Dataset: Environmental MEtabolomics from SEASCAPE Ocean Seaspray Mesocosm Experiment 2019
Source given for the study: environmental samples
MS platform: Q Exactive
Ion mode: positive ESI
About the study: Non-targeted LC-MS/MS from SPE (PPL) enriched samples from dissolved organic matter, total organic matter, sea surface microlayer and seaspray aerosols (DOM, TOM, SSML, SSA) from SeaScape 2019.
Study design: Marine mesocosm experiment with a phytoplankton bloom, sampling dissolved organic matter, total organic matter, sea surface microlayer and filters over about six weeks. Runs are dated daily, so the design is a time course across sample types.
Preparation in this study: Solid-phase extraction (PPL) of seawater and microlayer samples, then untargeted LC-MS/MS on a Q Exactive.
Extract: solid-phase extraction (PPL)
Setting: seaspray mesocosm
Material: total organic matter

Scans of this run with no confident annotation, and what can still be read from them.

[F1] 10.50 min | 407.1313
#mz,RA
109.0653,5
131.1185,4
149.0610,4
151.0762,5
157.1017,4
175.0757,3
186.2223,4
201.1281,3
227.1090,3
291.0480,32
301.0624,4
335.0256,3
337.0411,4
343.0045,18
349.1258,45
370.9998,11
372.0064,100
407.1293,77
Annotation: Best ion formula, uncertain: C18H24NaO9+. A better scan would help confirm this.

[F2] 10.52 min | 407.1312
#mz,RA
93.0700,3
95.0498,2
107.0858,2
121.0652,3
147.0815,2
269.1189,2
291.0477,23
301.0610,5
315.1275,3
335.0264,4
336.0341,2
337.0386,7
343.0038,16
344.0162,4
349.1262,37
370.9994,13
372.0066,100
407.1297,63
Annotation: Best ion formula, uncertain: C18H24NaO9+. A better scan would help confirm this. Some main peaks are unassigned, so the spectrum may be mixed.

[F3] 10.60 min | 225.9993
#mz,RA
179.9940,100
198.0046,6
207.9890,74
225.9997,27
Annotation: Mass differences fit H2O to 207.9890, CH2O2 to 179.9940. Fragments: 207.9890 C9H6NOS2+, 198.0046 C8H8NOS2+, 179.9940 C8H6NS2+. Likely 2-(1,3-benzothiazol-2-ylsulfanyl)acetic acid, O=C(O)CSc1nc2ccccc2s1 (C9H7NO2S2, [M+H]+). Class: Benzothiazoles. Confidence 0.79.
Ranked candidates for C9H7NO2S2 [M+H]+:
- 2-(1,3-benzothiazol-2-ylsulfanyl)acetic acid, O=C(O)CSc1nc2ccccc2s1 (79%)
- other (21%)

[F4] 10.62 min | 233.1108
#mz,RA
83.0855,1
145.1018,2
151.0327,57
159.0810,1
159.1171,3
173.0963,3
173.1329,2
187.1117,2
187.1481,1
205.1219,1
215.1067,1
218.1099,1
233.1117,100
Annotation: Tentatively N-Cyclohexyl-1,3-benzothiazol-2-amine, c1ccc2sc(NC3CCCCC3)nc2c1 or a related isomer (C13H16N2S, [M+H]+). A better scan would help confirm this. Confidence 0.54.
Ranked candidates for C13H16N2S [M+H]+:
- N-Cyclohexyl-1,3-benzothiazol-2-amine, c1ccc2sc(NC3CCCCC3)nc2c1 (31%)
- 3-cyclohexyl-1H-benzimidazole-2-thione, S=c1[nH]c2ccccc2n1C1CCCCC1 (3%)
- other (66%)

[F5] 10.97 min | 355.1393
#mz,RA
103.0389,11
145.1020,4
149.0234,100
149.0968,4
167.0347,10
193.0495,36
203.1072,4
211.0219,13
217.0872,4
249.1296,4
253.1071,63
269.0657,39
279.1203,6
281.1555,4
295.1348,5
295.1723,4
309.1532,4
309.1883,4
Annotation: Ion C17H23O8+, likely [M+H]+ of C17H22O8; structure open. Confidence 0.86.

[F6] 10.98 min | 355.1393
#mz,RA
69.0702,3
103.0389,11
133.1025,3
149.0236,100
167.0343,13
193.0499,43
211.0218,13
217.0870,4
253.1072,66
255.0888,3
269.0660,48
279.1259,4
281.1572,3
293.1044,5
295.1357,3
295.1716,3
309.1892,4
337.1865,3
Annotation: Fragments: 269.0660 C12H13O7+, 253.1072 C13H17O5+, 193.0499 C10H9O4+, 149.0236 C8H5O3+. Ion C17H23O8+, likely [M+H]+ of C17H22O8; structure open. Confidence 0.87.

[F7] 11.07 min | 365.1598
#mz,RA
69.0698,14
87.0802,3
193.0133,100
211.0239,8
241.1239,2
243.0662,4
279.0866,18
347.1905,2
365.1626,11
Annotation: Best ion formula, uncertain: C19H25O7+. Confidence 0.83.

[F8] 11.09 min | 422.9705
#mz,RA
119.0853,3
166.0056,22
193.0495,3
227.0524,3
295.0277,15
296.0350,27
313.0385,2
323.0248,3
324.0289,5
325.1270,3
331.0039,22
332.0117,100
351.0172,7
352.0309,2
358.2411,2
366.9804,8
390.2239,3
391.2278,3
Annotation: Formula candidates: C15H13Cl2O8S+ 0.12.

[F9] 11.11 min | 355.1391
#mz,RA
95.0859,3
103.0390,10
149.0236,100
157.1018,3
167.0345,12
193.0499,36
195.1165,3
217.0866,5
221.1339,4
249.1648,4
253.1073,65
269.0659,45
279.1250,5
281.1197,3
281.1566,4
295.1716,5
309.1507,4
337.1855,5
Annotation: Ion C17H23O8+, likely [M+H]+ of C17H22O8; structure open. Class: Benzene and substituted derivatives. Confidence 0.87.

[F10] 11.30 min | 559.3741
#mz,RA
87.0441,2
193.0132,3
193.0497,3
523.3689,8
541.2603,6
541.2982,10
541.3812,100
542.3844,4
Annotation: Best ion formula, uncertain: C32H51N2O6+. A better scan would help confirm this.

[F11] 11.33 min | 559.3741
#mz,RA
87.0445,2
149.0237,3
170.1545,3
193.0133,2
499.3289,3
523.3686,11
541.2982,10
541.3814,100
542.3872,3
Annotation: Best ion formula, uncertain: C32H51N2O6+. A better scan would help confirm this.

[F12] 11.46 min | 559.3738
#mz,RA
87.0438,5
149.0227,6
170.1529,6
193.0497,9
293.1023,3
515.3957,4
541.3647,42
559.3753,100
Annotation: Best ion formula, uncertain: C32H51N2O6+. A better scan would help confirm this. Confidence 0.72.

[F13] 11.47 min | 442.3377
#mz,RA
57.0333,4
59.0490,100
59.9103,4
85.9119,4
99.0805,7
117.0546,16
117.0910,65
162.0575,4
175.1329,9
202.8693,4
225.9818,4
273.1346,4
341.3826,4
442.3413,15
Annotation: Likely PPG (7), CC(O)COC(C)COC(C)COC(C)COC(C)COC(C)COC(C)CO (C21H44O8, [M+NH4]+). Confidence 0.83.
Ranked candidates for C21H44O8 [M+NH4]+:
- PPG (7), CC(O)COC(C)COC(C)COC(C)COC(C)COC(C)COC(C)CO (83%)
- CC(O)COCC(C)OCC(C)OCC(C)OCC(C)OCC(C)OCC(C)O (3%)
- other (14%)

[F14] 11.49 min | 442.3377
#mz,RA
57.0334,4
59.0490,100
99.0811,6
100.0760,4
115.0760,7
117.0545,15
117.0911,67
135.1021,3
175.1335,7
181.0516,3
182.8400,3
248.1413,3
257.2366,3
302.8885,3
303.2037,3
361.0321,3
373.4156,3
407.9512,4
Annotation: Main product ions: 175.1335 C9H19O3+, 117.0911 C6H13O2+, 117.0545 C5H9O3+, 59.0490 C3H7O+. Likely PPG (7), CC(O)COC(C)COC(C)COC(C)COC(C)COC(C)COC(C)CO (C21H44O8, [M+NH4]+). Class: Organooxygen compounds. Confidence 0.83.
Ranked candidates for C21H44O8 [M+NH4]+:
- PPG (7), CC(O)COC(C)COC(C)COC(C)COC(C)COC(C)COC(C)CO (83%)
- CC(O)COCC(C)OCC(C)OCC(C)OCC(C)OCC(C)OCC(C)O (3%)
- other (14%)

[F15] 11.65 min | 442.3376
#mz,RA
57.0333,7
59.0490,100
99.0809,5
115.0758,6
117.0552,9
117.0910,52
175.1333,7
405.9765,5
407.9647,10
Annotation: Assigned ions: 175.1333 C9H19O3+, 117.0910 C6H13O2+, 117.0552 C5H9O3+, 115.0758 C6H11O2+, 59.0490 C3H7O+, 57.0333 C3H5O+. Likely PPG (7), CC(O)COC(C)COC(C)COC(C)COC(C)COC(C)COC(C)CO (C21H44O8, [M+NH4]+). Confidence 0.84.
Ranked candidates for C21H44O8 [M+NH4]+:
- PPG (7), CC(O)COC(C)COC(C)COC(C)COC(C)COC(C)COC(C)CO (84%)
- CC(O)COCC(C)OCC(C)OCC(C)OCC(C)OCC(C)OCC(C)O (3%)
- other (13%)

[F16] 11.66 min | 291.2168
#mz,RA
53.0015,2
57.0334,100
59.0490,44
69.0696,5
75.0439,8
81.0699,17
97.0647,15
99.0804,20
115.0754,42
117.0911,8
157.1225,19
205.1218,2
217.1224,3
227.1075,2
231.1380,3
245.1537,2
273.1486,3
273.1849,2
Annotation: Fragment formulas: 59.0490 C3H7O+, 57.0334 C3H5O+. Tentatively C=CCOCC(C)OCC(C)OCC(C)OCC(C)O or a related isomer (C15H30O5, [M+H]+). Confidence 0.51.
Ranked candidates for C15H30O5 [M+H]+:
- C=CCOCC(C)OCC(C)OCC(C)OCC(C)O (40%)
- 2-[2-[2-(2-prop-2-enoxypropoxy)propoxy]propoxy]propan-1-ol, C=CCOC(C)COC(C)COC(C)COC(C)CO (18%)
- other (42%)

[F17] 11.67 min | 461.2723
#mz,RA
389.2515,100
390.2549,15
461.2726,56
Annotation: Ion C21H42NaO9+, likely [M+Na]+ of C21H42O9; structure open. Confidence 0.78.
Ranked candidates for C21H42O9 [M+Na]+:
- CC(O)COC(C)COC(C)COC(C)COC(C)COC(C)COCCC(=O)O (24%)
- CC(O)COC(C)COC(C)COC(C)COC(C)COC(C)COC(C)C(=O)O (in silico) (11%)
- other (65%)

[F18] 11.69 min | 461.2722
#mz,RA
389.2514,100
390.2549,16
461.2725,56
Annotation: Ion C21H42NaO9+, likely [M+Na]+ of C21H42O9; structure open. Confidence 0.78.
Ranked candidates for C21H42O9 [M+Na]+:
- CC(O)COC(C)COC(C)COC(C)COC(C)COC(C)COCCC(=O)O (24%)
- CC(O)COC(C)COC(C)COC(C)COC(C)COC(C)COC(C)C(=O)O (in silico) (11%)
- other (65%)

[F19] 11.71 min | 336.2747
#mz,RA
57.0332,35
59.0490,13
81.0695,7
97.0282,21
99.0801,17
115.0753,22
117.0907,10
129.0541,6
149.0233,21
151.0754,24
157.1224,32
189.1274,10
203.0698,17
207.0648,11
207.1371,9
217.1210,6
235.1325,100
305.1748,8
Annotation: Fragments: 157.1224 C9H17O2+, 151.0754 C9H11O2+, 115.0753 C6H11O2+, 57.0332 C3H5O+. Ion C17H38NO5+, likely [M+NH4]+ of C17H34O5; structure open. Confidence 0.81.

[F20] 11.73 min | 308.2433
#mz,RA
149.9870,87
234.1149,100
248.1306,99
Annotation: Best ion formula, uncertain: C15H34NO5+. Another ion of the same compound would help confirm this.

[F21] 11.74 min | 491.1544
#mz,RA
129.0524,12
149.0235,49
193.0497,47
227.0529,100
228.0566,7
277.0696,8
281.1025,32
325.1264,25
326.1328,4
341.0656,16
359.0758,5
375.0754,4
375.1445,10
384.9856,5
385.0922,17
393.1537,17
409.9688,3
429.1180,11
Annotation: Ion C22H28NaO11+, likely [M+Na]+ of C22H28O11; structure open. A better scan would help confirm this. Confidence 0.72.

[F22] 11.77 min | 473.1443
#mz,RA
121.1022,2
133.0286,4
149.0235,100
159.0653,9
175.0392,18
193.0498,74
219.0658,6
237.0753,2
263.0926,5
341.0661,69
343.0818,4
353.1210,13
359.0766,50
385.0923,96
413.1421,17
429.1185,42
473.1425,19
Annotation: Tentatively O=C1OCCOCCOC(=O)c2cccc(c2)C(=O)OCCOCCOC(=O)c2cccc1c2 or a related isomer (C24H24O10, [M+H]+). Class: Carboxylic acids and derivatives. Confidence 0.52.
Ranked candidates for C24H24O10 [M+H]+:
- O=C1OCCOCCOC(=O)c2ccc(cc2)C(=O)OCCOCCOC(=O)c2ccc1cc2 (30%)
- O=C1OCCOCCOC(=O)c2cccc(c2)C(=O)OCCOCCOC(=O)c2cccc1c2 (10%)
- O=C1OCCOCCOC(=O)c2ccccc2C(=O)OCCOCCOC(=O)c2ccccc21 (5%)
- other (55%)

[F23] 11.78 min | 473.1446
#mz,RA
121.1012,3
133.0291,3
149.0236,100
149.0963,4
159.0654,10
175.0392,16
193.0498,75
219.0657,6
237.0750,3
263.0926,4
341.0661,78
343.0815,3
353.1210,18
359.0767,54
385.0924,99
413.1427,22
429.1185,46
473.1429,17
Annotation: Fragment formulas: 385.0924 C20H17O8+, 341.0661 C18H13O7+, 193.0498 C10H9O4+, 149.0236 C8H5O3+. Tentatively O=C1OCCOCCOC(=O)c2cccc(c2)C(=O)OCCOCCOC(=O)c2cccc1c2 or a related isomer (C24H24O10, [M+H]+). Confidence 0.52.
Ranked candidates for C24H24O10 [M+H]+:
- O=C1OCCOCCOC(=O)c2ccc(cc2)C(=O)OCCOCCOC(=O)c2ccc1cc2 (30%)
- O=C1OCCOCCOC(=O)c2cccc(c2)C(=O)OCCOCCOC(=O)c2cccc1c2 (10%)
- O=C1OCCOCCOC(=O)c2ccccc2C(=O)OCCOCCOC(=O)c2ccccc21 (5%)
- other (55%)

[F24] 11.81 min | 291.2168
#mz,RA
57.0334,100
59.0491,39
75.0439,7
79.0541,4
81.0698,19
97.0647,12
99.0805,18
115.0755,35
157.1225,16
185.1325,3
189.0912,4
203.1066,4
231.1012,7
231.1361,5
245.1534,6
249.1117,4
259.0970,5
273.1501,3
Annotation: Tentatively C=CCOCC(C)OCC(C)OCC(C)OCC(C)O or a related isomer (C15H30O5, [M+H]+). Confidence 0.51.
Ranked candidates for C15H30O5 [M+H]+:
- C=CCOCC(C)OCC(C)OCC(C)OCC(C)O (40%)
- 2-[2-[2-(2-prop-2-enoxypropoxy)propoxy]propoxy]propan-1-ol, C=CCOC(C)COC(C)COC(C)COC(C)CO (18%)
- other (42%)

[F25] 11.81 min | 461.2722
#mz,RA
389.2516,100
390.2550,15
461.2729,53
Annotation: Ion C21H42NaO9+, likely [M+Na]+ of C21H42O9; structure open. Confidence 0.78.
Ranked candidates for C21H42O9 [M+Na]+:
- CC(O)COC(C)COC(C)COC(C)COC(C)COC(C)COCCC(=O)O (24%)
- CC(O)COC(C)COC(C)COC(C)COC(C)COC(C)COC(C)C(=O)O (in silico) (11%)
- other (65%)
